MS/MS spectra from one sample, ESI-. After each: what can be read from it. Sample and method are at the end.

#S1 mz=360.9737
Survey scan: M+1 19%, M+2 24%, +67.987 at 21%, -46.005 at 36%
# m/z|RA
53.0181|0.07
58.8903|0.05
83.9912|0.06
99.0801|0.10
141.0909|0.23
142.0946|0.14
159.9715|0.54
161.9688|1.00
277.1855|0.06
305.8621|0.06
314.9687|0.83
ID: Composition C14H10Cl3N2O3-; not identified further. The selected precursor is its M+2 isotope peak. Observed at 98 s. Collision energy 21.5.

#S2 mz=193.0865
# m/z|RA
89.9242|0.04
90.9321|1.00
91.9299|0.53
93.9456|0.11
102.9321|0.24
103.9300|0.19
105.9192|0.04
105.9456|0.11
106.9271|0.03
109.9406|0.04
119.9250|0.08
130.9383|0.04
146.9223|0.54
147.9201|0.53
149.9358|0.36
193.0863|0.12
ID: Likely inorganic or metal-containing ion. (p = 0.80) The spectrum may be mixed. Observed at 95 s. Collision energy 21.5.

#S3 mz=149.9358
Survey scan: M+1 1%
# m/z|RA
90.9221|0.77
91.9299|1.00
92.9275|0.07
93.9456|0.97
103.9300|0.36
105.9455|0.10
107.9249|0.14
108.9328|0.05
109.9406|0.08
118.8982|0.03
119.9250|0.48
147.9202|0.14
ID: Likely inorganic or metal-containing ion. (p = 0.80). Observed at 97 s. Collision energy 21.5.

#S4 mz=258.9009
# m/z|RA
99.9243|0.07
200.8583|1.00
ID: Likely inorganic or metal-containing ion. A better scan would help confirm this. (p = 0.78). Observed at 96 s. Collision energy 21.5.

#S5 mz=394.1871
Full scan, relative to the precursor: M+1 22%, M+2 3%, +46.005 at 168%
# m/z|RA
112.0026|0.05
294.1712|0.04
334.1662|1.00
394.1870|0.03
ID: Ion formula probably C20H28NO7-. (p = 0.78). Observed at 97 s. Collision energy 21.5.
Peak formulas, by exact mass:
  m/z 394.1870 precursor
  m/z 334.1662 C18H24NO5- (loss of C2H4O2)

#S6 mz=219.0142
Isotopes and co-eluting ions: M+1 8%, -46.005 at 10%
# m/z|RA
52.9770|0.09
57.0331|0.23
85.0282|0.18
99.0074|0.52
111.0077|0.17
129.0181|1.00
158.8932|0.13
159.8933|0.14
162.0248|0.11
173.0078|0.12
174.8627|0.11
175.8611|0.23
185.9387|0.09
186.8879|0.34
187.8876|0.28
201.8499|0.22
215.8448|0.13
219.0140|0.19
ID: Ion formula probably C7H7O8-. Observed at 96 s. Collision energy 21.5.

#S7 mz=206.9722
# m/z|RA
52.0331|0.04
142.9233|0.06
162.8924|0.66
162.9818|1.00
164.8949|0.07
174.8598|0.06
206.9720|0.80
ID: Likely inorganic or metal-containing ion. (p = 0.80). Observed at 96 s. Collision energy 21.5.

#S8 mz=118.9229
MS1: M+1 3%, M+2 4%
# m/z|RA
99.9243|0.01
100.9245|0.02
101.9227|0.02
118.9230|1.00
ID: Likely inorganic or metal-containing ion. (p = 0.80). Observed at 98 s. Collision energy 21.5.

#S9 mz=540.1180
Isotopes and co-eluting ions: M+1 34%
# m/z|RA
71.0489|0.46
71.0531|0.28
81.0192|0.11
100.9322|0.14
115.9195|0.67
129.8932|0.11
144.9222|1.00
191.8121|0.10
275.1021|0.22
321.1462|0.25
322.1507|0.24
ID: Likely inorganic or metal-containing ion. (p = 0.80). Observed at 95 s. Collision energy 21.5.

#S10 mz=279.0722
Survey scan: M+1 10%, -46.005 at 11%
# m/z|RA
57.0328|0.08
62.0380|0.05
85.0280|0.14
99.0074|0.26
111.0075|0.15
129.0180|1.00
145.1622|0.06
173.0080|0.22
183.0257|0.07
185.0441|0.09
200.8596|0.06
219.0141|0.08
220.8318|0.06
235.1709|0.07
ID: Composition C10H15O9-; not identified further. Observed at 96 s. Collision energy 21.5.

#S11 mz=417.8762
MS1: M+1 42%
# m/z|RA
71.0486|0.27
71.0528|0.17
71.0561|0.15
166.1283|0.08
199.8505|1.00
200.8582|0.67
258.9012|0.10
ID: Likely inorganic or metal-containing ion. (p = 0.80). Observed at 97 s. Collision energy 21.5.

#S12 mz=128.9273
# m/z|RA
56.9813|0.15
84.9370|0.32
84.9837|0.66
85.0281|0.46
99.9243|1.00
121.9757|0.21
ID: Likely inorganic or metal-containing ion. (p = 0.80) The spectrum may be mixed. Observed at 97 s. Collision energy 21.5.

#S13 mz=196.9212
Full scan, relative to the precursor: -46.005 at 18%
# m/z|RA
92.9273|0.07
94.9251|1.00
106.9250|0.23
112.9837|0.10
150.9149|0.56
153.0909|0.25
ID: Likely inorganic or metal-containing ion. (p = 0.80). Observed at 98 s. Collision energy 21.5.

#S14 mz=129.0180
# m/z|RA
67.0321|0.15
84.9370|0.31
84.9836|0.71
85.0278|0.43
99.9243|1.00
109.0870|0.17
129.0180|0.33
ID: Likely inorganic or metal-containing ion. (p = 0.80) The spectrum may be mixed. Observed at 98 s. Collision energy 21.5.

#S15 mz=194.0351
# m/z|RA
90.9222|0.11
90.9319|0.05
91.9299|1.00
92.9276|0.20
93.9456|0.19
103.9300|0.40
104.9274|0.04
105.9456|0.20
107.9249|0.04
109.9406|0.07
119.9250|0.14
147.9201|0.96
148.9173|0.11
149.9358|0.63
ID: Likely inorganic or metal-containing ion. (p = 0.80) The spectrum may be mixed. Observed at 98 s. Collision energy 21.5.

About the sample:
Source: Solanum lycopersicum
Mass spectrometer: Thermo Q Exactive Plus Orbitrap
Preparation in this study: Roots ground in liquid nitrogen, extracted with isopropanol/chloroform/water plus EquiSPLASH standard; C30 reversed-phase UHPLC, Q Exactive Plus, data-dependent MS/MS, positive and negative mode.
Sample metadata: treatment: control (no waterlogging); material: roots; method: C30 reversed phase, negative mode; strain: Moneymaker; extract: isopropanol/chloroform/methanol lipid extraction
Data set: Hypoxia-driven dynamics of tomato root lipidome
